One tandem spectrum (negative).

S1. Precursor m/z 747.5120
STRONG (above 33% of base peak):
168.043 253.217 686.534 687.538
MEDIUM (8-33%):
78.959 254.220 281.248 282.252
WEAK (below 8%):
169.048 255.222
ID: Tentative composition C40H74O10P-. The selected precursor is its M+2 isotope peak.

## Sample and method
Organism or sample type: Homo sapiens
Acquired on: Thermo Q Exactive Orbitrap
Study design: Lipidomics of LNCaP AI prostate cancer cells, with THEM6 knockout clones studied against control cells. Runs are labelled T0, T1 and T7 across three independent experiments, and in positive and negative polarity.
Run details: material: LNCaP AI cells; strain: LNCaP AI; extract: butanol-methanol (1:1); method: negative polarity, reversed-phase C18; chromatography: Reversed phase; Acquity CSH C18 (100 x 2.1mm, 1.7um)
Title: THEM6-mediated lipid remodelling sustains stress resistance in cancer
